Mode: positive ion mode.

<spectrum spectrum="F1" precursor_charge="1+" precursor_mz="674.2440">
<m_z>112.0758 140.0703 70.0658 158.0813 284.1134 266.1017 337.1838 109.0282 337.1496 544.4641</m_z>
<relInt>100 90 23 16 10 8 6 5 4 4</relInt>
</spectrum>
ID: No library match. Candidate ion formulas, none certain: C33H40NO14+ (score 0.54, explains 92%). Assuming C33H40NO14+: main product ions: 337.1838 C15H29O8+, 337.1496 C14H25O9+, 284.1134 C13H18NO6+, 266.1017 C13H16NO5+, 158.0813 C7H12NO3+, 109.0282 C6H5O2+. RT = 4.9 min

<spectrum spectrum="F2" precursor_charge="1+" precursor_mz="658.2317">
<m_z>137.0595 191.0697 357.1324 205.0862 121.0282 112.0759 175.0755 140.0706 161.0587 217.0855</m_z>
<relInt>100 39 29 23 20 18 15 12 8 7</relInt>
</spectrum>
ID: Tentative composition C27H41NNaO16+. Another ion of the same compound would help confirm this. RT = 4.9 min.
Fragment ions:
- 112.0759 C6H10NO+
- 121.0282 C7H5O2+
- 137.0595 C8H9O2+
- 140.0706 C7H10NO2+
- 161.0587 C10H9O2+
- 175.0755 C11H11O2+
- 191.0697 C11H11O3+
- 205.0862 C12H13O3+
- 217.0855 C13H13O3+
- 357.1324 C20H21O6+

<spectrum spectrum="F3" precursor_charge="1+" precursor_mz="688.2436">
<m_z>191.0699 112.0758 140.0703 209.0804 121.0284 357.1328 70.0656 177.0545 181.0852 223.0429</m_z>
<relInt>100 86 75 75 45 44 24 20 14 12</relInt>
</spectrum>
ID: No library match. Candidate ion formulas, none certain: C30H42NO17+ (score 0.69, explains 94%). Assuming C30H42NO17+: fragments: 357.1328 C20H21O6+, 209.0804 C11H13O4+, 191.0699 C11H11O3+, 181.0852 C10H13O3+, 177.0545 C10H9O3+, 121.0284 C7H5O2+. RT = 4.9 min

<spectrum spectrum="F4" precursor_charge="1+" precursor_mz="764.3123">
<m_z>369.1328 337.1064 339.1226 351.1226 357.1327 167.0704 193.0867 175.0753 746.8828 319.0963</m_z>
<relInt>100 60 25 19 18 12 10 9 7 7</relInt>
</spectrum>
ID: Ion C37H50NO16+, likely [M+NH4]+ of C37H46O16; structure open. RT = 4.9 min.
Fragment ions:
- 167.0704 C9H11O3+
- 175.0753 C11H11O2+
- 193.0867 C11H13O3+
- 319.0963 C20H15O4+
- 337.1064 C20H17O5+
- 339.1226 C20H19O5+
- 351.1226 C21H19O5+
- 357.1327 C20H21O6+
- 369.1328 C21H21O6+

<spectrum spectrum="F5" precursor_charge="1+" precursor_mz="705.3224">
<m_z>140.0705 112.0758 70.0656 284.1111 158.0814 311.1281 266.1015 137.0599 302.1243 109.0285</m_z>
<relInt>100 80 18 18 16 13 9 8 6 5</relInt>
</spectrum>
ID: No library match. Candidate ion formulas, none certain: C35H49N2O13+ (score 0.16, explains 86%). By mass alone: 158.0814 C7H12NO3+, 140.0705 C7H10NO2+, 112.0758 C6H10NO+, 109.0285 C6H5O2+, 70.0656 C4H8N+. RT = 4.9 min

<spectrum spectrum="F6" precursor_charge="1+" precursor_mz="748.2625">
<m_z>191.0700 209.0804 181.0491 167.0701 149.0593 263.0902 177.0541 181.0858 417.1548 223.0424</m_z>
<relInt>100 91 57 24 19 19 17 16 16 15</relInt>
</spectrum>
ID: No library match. Candidate ion formulas, none certain: C36H46NO14S+ (score 0.41, explains 95%); C32H46NO19+ (score 0.10, explains 91%); C39H42NO14+ (score 0.09, explains 91%). RT = 4.9 min

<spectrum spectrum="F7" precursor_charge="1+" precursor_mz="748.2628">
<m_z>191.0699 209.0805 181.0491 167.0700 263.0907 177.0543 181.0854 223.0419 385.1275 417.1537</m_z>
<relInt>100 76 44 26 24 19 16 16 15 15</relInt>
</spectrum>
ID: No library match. Candidate ion formulas, none certain: C25H51NO22P+ (score 0.18, explains 100%); C32H46NO19+ (score 0.12, explains 100%). RT = 4.9 min

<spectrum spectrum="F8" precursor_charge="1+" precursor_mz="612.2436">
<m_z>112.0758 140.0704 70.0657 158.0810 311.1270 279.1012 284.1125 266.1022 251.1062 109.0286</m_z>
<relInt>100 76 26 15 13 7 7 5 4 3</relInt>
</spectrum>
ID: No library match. Candidate ion formulas, none certain: C32H38NO11+ (score 0.50, explains 92%). By mass alone: 158.0810 C7H12NO3+, 140.0704 C7H10NO2+, 112.0758 C6H10NO+, 70.0657 C4H8N+. RT = 4.9 min

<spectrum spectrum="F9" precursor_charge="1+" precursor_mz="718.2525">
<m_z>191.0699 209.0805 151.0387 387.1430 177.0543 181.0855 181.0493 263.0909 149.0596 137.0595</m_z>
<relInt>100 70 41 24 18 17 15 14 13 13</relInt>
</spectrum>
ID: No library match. Candidate ion formulas, none certain: C26H44N3O20+ (score 0.71, explains 100%); C31H44NO18+ (score 0.20, explains 100%). If right, neutral C26H43N3O20, [M+H]+. Assuming C26H44N3O20+: fragment formulas: 387.1430 C21H23O7+, 263.0909 C14H15O5+, 209.0805 C11H13O4+, 191.0699 C11H11O3+, 181.0855 C10H13O3+, 181.0493 C9H9O4+, 177.0543 C10H9O3+, 151.0387 C8H7O3+, 149.0596 C9H9O2+, 137.0595 C8H9O2+. RT = 4.9 min

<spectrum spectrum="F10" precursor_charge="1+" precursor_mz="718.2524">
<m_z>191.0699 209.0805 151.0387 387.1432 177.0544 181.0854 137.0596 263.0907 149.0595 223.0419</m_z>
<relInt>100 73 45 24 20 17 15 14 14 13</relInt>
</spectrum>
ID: Tentative composition C29H45NNaO18+. Another ion of the same compound would help confirm this. RT = 4.9 min.
Fragment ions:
- 137.0596 C8H9O2+
- 149.0595 C9H9O2+
- 151.0387 C8H7O3+
- 177.0544 C10H9O3+
- 181.0854 C10H13O3+
- 191.0699 C11H11O3+
- 209.0805 C11H13O4+
- 223.0419 C5H12NaO8+
- 263.0907 C14H15O5+
- 387.1432 C21H23O7+

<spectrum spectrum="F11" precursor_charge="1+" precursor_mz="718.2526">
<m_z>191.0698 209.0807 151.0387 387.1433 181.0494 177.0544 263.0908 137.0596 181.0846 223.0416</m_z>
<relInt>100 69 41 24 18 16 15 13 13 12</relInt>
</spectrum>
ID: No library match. Candidate ion formulas, none certain: C29H45NNaO18+ (score 0.14, explains 95%). RT = 4.9 min

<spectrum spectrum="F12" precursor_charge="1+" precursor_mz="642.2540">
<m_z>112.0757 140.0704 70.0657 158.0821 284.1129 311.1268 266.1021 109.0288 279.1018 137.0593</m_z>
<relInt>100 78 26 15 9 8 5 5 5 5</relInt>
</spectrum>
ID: Tentative composition C33H40NO12+. RT = 4.9 min.
Fragment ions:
- 70.0657 C4H8N+
- 109.0288 C6H5O2+
- 112.0757 C6H10NO+
- 137.0593 C8H9O2+
- 140.0704 C7H10NO2+
- 266.1021 C13H16NO5+
- 279.1018 C18H15O3+
- 284.1129 C13H18NO6+
- 311.1268 C19H19O4+

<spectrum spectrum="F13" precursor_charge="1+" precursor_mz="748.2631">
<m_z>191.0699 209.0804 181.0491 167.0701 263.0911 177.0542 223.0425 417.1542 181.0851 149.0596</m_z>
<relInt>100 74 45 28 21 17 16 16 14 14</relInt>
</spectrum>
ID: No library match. Candidate ion formulas, none certain: C36H46NO14S+ (score 0.48, explains 100%); C32H46NO19+ (score 0.11, explains 95%). RT = 4.9 min

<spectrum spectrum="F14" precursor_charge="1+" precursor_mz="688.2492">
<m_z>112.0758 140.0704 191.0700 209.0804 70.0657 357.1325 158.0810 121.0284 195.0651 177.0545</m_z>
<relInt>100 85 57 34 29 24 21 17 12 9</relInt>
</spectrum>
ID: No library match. No confident formula. By mass alone: 158.0810 C7H12NO3+, 140.0704 C7H10NO2+, 112.0758 C6H10NO+, 70.0657 C4H8N+. RT = 4.9 min

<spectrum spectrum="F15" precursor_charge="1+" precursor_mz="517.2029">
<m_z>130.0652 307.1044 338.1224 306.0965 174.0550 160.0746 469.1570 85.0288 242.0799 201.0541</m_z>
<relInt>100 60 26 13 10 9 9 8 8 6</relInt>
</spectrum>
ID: [M+NH4]+ of C22H29NO12; a weak lead is O=C(O)Cc1cn(C2OC(CO)C(O)C(O)C2OC2OC(CO)C(O)C(O)C2O)c2ccccc12 or something close to it. RT = 4.9 min.
Fragment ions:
- 85.0288 C4H5O2+
- 130.0652 C9H8N+
- 160.0746 C10H10NO+
- 174.0550 C10H8NO2+
- 201.0541 C12H9O3+
- 242.0799 C14H12NO3+
- 306.0965 C15H16NO6+
- 307.1044 C15H17NO6+•
- 338.1224 C16H20NO7+

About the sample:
Organism: Capparis spinosa
Instrument: Orbitrap Fusion
Material: stem
Setting: botanical garden, adult live plants
Data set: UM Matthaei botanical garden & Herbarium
